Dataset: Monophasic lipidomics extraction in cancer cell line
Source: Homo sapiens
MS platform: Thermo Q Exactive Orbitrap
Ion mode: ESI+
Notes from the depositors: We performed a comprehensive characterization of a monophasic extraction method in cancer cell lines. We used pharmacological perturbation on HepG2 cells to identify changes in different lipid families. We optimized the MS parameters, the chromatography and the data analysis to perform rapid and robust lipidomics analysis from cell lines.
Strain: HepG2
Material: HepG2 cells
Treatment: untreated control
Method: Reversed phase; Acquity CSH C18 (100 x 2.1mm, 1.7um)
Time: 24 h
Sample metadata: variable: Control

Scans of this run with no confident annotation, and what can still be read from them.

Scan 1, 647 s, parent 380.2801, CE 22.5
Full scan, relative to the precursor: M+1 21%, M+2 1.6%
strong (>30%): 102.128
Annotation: Ion formula probably C22H38NO4+. A better scan would help confirm this. Estimated probability 0.82.
Peaks: m/z 102.128 C6H16N+

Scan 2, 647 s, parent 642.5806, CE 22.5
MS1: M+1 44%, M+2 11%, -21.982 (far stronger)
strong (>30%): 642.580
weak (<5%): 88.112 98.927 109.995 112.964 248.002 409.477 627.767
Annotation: The ion is C40H77NNaO3+. This ion alone may not settle the call.

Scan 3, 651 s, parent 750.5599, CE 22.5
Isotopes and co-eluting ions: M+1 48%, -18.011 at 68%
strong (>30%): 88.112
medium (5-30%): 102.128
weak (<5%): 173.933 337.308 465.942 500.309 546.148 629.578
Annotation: Low-mass fragments fit 102.128 C6H16N+, 88.112 C5H14N+. No formula scored well. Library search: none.

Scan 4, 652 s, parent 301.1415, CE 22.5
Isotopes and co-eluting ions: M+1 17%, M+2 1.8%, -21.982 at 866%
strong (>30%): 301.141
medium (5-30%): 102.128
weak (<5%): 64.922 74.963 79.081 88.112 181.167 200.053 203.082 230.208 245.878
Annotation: The ion is C16H22NaO4+. This ion alone may not settle the call.

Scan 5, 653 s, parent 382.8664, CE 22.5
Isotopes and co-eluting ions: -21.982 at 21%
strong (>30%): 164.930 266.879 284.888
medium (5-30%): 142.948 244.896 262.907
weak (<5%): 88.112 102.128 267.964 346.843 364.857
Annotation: Likely inorganic or metal-containing ion. Estimated probability 0.80.

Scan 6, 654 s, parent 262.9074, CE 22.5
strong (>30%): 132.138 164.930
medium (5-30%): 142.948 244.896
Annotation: Likely inorganic or metal-containing ion. Estimated probability 0.80.

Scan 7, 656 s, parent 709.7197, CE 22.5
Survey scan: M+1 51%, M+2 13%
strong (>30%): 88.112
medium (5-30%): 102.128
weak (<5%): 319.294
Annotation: Low-mass fragments fit 102.128 C6H16N+, 88.112 C5H14N+. Ranked ion formulas (unconfirmed): C45H93N2O3+ (score 0.43, explains 79%). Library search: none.

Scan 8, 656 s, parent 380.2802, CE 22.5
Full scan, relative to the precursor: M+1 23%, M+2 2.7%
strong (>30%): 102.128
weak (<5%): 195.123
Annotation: Ion formula probably C22H38NO4+. A better scan would help confirm this. Estimated probability 0.76.
Peaks: m/z 102.128 C6H16N+

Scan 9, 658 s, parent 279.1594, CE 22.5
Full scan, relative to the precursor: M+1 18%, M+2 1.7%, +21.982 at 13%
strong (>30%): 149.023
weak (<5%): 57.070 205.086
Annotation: Likely formula C16H22O4 ([M+H]+, ion C16H23O4+). Estimated probability 0.74.
Peaks: m/z 149.023 C8H5O3+
Candidates for C16H22O4 [M+H]+, with the chance of each: Dibutyl phthalate, CCCCOC(=O)c1ccccc1C(=O)OCCCC 0.44; Diisobutyl phthalate, CC(C)COC(=O)c1ccccc1C(=O)OCC(C)C 0.08; Butyl isobutyl phthalate, CCCCOC(=O)c1ccccc1C(=O)OCC(C)C 0.06; Octyl hydrogen phthalate, CCCCCCCCOC(=O)c1ccccc1C(=O)O 0.05; other 0.37

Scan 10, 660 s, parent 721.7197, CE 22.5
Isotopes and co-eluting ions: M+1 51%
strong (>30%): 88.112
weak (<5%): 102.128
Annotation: Low-mass fragments fit 88.112 C5H14N+. Ranked ion formulas (unconfirmed): C46H93N2O3+ (score 0.40, explains 73%). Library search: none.

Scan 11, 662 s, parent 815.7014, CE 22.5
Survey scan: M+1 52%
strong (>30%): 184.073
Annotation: Likely formula C47H95N2O6P ([M+H]+, ion C47H96N2O6P+). Estimated probability 0.90.
Peaks: m/z 184.073 C5H15NO4P+

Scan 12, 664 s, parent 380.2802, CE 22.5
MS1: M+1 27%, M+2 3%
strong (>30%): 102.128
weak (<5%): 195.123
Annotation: Ion formula probably C22H38NO4+. Estimated probability 0.84.
Peaks: m/z 102.128 C6H16N+

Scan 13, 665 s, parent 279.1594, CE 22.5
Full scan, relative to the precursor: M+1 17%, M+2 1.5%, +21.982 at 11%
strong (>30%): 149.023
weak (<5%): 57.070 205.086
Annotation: Likely formula C16H22O4 ([M+H]+, ion C16H23O4+). Class: Benzene and substituted derivatives. Estimated probability 0.74.
Peaks: m/z 149.023 C8H5O3+
Candidates for C16H22O4 [M+H]+, with the chance of each: Dibutyl phthalate, CCCCOC(=O)c1ccccc1C(=O)OCCCC 0.44; Diisobutyl phthalate, CC(C)COC(=O)c1ccccc1C(=O)OCC(C)C 0.07; Butyl isobutyl phthalate, CCCCOC(=O)c1ccccc1C(=O)OCC(C)C 0.06; Octyl hydrogen phthalate, CCCCCCCCOC(=O)c1ccccc1C(=O)O 0.04; other 0.39

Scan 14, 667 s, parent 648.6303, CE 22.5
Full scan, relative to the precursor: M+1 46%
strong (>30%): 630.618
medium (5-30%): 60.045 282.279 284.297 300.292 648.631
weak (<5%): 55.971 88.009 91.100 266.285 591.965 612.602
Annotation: Tentatively the lipid Cer 42:2;O2 (C42H81NO3, [M+H]+). Estimated probability 0.51.
Peaks: m/z 60.045 C2H6NO+; m/z 266.285 C18H36N+; m/z 282.279 C18H36NO+; m/z 630.618 C42H80NO2+ (H2O lost); m/z 648.631 C42H82NO3+ (precursor)

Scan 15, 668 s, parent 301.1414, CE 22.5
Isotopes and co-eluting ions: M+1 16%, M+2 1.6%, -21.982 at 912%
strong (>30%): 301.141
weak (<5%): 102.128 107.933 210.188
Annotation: The ion is C16H22NaO4+. This ion alone may not settle the call.
